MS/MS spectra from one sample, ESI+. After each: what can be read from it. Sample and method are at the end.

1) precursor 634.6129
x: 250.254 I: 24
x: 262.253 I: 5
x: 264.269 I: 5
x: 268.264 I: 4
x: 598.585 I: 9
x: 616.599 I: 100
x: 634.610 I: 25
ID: Composition C41H80NO3+; not identified further. It comes off at 501 s.

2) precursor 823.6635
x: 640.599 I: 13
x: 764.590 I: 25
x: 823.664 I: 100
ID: [M+Na]+ of SM 41:1;O2, C46H93N2O6P. It comes off at 494 s.
Peaks: 764.590 C43H84NNaO6P+ (C3H9N lost) | 823.664 precursor

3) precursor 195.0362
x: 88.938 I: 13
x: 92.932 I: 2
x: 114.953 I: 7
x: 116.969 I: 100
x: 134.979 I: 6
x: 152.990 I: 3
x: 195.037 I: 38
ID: Likely inorganic or metal-containing ion. It comes off at 505 s.

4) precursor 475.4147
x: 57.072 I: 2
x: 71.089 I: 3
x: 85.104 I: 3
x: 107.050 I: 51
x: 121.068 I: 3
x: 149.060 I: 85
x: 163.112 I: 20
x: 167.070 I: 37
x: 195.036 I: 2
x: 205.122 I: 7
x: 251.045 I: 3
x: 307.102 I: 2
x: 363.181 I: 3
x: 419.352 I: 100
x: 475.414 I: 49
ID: [M+H]+ of C31H54O3; a weak lead is octadecyl 3-(3-tert-butyl-4-hydroxyphenyl)propanoate, CCCCCCCCCCCCCCCCCCOC(=O)CCc1ccc(O)c(C(C)(C)C)c1 or something close to it. Class: Fatty Acyls. It comes off at 495 s.
Possible structures for C31H54O3 [M+H]+ (probability): octadecyl 3-(3-tert-butyl-4-hydroxyphenyl)propanoate, CCCCCCCCCCCCCCCCCCOC(=O)CCc1ccc(O)c(C(C)(C)C)c1: 58% | tetradecyl 3-(3,5-ditert-butyl-4-hydroxyphenyl)propanoate, CCCCCCCCCCCCCCOC(=O)CCc1cc(C(C)(C)C)c(O)c(C(C)(C)C)c1: 6% | octadecan-2-yl 3-(3-tert-butyl-4-hydroxyphenyl)propanoate, CCCCCCCCCCCCCCCCC(C)OC(=O)CCc1ccc(O)c(C(C)(C)C)c1: 4% | octadecyl 3-(2-tert-butyl-4-hydroxyphenyl)propanoate, CCCCCCCCCCCCCCCCCCOC(=O)CCc1ccc(O)cc1C(C)(C)C: 4% | not listed: 28%
Peaks: 107.050 C7H7O+ | 149.060 C9H9O2+ | 163.112 C11H15O+ | 167.070 C9H11O3+ | 205.122 C13H17O2+ | 419.352 C27H47O3+ (C4H8 lost) | 475.414 precursor

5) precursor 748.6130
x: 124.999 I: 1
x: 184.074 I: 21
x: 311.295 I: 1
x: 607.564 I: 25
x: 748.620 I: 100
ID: A weak lead: PC O-34:0, C42H86NO7P, [M+H]+. It comes off at 475 s.
Peaks: 184.074 C5H15NO4P+ | 311.295 C20H39O2+ | 748.620 precursor

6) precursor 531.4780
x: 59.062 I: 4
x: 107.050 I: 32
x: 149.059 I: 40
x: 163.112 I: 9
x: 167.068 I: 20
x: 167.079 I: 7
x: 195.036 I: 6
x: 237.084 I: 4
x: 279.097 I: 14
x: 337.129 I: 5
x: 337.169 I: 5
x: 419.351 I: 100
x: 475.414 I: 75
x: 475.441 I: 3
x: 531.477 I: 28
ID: [M+H]+ of C35H62O3; probably Irganox 1076, CCCCCCCCCCCCCCCCCCOC(=O)CCc1cc(C(C)(C)C)c(O)c(C(C)(C)C)c1 or a near isomer. It comes off at 498 s.
Possible structures for C35H62O3 [M+H]+ (probability): Irganox 1076, CCCCCCCCCCCCCCCCCCOC(=O)CCc1cc(C(C)(C)C)c(O)c(C(C)(C)C)c1: 76% | not listed: 24%
Peaks: 107.050 C7H7O+ | 149.059 C9H9O2+ | 163.112 C11H15O+ | 419.351 C27H47O3+ | 475.414 C31H55O3+ (C4H8 lost) | 531.477 precursor

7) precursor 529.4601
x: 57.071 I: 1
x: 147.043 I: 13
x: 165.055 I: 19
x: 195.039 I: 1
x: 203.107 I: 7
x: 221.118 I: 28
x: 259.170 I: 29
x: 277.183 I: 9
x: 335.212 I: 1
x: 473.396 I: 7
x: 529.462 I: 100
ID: [M+H]+ of C35H60O3; a weak lead is CCCCCCCCCCCCCCCCCCOC(=O)C=Cc1cc(C(C)(C)C)c(O)c(C(C)(C)C)c1 or something close to it. It comes off at 508 s.
Possible structures for C35H60O3 [M+H]+ (probability): CCCCCCCCCCCCCCCCCCOC(=O)C=Cc1cc(C(C)(C)C)c(O)c(C(C)(C)C)c1: 67% | not listed: 33%
Peaks: 57.071 C4H9+ | 147.043 C9H7O2+ | 165.055 C9H9O3+ | 203.107 C13H15O2+ | 221.118 C13H17O3+ | 259.170 C17H23O2+ | 277.183 C17H25O3+ | 529.462 precursor

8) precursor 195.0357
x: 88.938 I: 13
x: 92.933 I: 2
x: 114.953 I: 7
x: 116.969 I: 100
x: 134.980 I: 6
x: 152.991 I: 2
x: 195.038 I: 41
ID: Likely inorganic or metal-containing ion. It comes off at 480 s.

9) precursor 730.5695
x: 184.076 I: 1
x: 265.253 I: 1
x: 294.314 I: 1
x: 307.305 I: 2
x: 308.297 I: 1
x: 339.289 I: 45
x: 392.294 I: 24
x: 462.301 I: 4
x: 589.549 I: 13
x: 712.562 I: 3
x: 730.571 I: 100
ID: A weak lead: PE O-36:2, C41H80NO7P, [M+H]+. It comes off at 471 s.
Peaks: 339.289 C21H39O3+ | 462.301 C23H45NO6P+ | 712.562 C41H79NO6P+ (H2O lost) | 730.571 precursor

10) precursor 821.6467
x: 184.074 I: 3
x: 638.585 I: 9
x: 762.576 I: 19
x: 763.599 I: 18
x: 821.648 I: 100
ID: Probably SM 41:2;O2, C46H91N2O6P, as [M+Na]+. It comes off at 471 s.
Peaks: 762.576 C43H82NNaO6P+ (C3H9N lost) | 763.599 C44H85NaO6P+ (C2H6N2 lost) | 821.648 precursor

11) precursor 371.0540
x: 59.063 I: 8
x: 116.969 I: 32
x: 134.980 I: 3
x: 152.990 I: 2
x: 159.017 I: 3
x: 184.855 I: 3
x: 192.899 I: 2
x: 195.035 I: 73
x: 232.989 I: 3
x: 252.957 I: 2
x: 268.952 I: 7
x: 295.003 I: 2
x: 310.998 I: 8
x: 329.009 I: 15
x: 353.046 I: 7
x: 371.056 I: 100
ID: Likely metal adduct ion. A better scan would help confirm this. It comes off at 503 s.

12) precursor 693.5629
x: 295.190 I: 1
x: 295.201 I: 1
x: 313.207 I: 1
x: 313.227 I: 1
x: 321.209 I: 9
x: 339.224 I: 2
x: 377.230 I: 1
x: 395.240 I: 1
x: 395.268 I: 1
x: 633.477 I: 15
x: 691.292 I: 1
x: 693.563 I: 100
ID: Tentative composition C40H78NaO7+. Another ion of the same compound would help confirm this. It comes off at 481 s.

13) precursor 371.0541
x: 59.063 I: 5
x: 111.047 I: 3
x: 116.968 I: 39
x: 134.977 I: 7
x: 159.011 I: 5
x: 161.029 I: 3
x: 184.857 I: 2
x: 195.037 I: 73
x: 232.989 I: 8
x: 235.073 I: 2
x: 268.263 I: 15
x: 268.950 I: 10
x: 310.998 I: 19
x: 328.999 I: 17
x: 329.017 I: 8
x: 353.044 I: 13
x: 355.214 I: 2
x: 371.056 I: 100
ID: Likely metal adduct ion. A better scan would help confirm this. It comes off at 480 s.

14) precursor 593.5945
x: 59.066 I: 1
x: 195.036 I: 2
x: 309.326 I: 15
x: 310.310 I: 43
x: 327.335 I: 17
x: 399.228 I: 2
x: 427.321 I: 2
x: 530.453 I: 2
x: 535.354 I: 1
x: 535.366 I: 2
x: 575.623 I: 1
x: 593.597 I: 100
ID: [M+H]+ of C38H76N2O2; probably CCCCCCCCCCCCCCCCCC(=O)NCCNC(=O)CCCCCCCCCCCCCCCCC or a near isomer. Class: Fatty Acyls. It comes off at 500 s.
Possible structures for C38H76N2O2 [M+H]+ (probability): CCCCCCCCCCCCCCCCCC(=O)NCCNC(=O)CCCCCCCCCCCCCCCCC: 74% | not listed: 26%
Peaks: 309.326 C20H41N2+ | 310.310 C20H40NO+ | 327.335 C20H43N2O+ | 593.597 precursor

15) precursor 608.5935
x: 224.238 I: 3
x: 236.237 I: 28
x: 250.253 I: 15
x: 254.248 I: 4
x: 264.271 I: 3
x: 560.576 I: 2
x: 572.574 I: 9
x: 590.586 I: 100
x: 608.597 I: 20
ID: A weak lead: Cer 39:1;O2, C39H77NO3, [M+H]+. It comes off at 500 s.
Peaks: 236.237 C16H30N+ | 250.253 C17H32N+ | 572.574 C39H74NO+ (2 H2O lost) | 590.586 C39H76NO2+ (H2O lost) | 608.597 precursor

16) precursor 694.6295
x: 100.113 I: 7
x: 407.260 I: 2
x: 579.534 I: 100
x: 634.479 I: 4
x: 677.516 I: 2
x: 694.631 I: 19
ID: Tentative composition C43H84NO5+. It comes off at 486 s.
Peaks: 100.113 C6H14N+ | 579.534 C37H71O4+ | 694.631 precursor

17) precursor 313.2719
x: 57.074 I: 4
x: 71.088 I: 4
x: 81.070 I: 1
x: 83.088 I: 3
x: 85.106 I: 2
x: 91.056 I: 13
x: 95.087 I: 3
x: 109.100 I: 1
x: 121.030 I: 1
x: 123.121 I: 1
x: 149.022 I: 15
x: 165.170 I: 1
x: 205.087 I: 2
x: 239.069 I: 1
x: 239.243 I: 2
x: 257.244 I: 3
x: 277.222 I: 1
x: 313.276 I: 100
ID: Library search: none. No confident formula. Small ions: 95.087 C7H11+, 91.056 C7H7+, 81.070 C6H9+. It comes off at 485 s.

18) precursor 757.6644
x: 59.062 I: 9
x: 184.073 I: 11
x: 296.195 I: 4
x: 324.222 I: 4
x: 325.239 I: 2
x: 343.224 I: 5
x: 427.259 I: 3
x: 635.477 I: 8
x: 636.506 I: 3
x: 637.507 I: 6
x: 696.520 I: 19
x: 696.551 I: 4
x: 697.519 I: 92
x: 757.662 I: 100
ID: Tentative composition C44H89N2O7+. Another ion of the same compound would help confirm this. It comes off at 509 s.

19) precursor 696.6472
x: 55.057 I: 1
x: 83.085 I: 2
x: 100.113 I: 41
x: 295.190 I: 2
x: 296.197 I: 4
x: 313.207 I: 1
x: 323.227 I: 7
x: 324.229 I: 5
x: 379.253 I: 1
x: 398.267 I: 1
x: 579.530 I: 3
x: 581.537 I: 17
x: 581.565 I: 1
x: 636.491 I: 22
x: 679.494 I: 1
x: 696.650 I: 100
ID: Tentative composition C43H86NO5+. It comes off at 512 s.
Possible structures for C43H85NO5 [M+H]+ (probability): CC(C)CCC(COC(=O)CCCCCCCC(CCCCCCCC(=O)OCC(CCC(C)C)C(C)C)OCCCCN(C)C)C(C)C: 12% | CCCCCCCCCCCCCCCCCC(=O)OCC(COCCN(CC)CC)OC(=O)CCCCCCCCCCCCCCC (in silico): 4% | not listed: 84%
Peaks: 83.085 C6H11+ | 100.113 C6H14N+ | 295.190 C17H27O4+ | 696.650 precursor

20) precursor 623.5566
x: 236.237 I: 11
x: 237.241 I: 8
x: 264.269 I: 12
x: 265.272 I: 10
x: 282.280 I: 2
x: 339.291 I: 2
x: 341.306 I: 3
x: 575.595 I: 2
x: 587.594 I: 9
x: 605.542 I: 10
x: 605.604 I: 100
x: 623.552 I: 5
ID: Composition C39H75O5+; not identified further. Much of the strong signal is not assigned to this ion. It comes off at 516 s.

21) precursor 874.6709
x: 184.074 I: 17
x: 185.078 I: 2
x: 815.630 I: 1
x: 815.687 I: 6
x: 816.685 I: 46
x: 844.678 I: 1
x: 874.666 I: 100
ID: Tentative composition C52H93NO7P+. It comes off at 471 s.

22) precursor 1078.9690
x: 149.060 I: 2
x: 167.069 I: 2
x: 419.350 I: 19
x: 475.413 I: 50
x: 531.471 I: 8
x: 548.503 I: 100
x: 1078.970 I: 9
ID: Tentative composition C70H128NO6+. Another ion of the same compound would help confirm this. Much of the strong signal is not assigned to this ion. It comes off at 500 s.

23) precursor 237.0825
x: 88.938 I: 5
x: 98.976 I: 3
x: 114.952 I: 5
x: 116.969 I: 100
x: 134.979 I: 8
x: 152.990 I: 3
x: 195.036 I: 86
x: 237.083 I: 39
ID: Likely calcium adduct ion: CaC8H21O3S+. It comes off at 506 s.

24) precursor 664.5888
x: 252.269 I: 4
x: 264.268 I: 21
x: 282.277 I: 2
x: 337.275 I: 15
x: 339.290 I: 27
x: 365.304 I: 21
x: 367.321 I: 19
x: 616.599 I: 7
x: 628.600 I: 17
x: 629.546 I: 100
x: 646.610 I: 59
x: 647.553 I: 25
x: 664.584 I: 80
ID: Composition C41H78NO5+; not identified further. It comes off at 496 s.

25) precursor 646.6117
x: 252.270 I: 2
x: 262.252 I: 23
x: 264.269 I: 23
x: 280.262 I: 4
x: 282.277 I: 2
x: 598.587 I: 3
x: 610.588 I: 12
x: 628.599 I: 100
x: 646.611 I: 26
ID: Composition C42H80NO3+; not identified further. It comes off at 493 s.

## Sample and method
Source: Homo sapiens
Material: fasted plasma
Clinical group: bipolar disorder (type I)
Method: positive mode QTOF
Dataset: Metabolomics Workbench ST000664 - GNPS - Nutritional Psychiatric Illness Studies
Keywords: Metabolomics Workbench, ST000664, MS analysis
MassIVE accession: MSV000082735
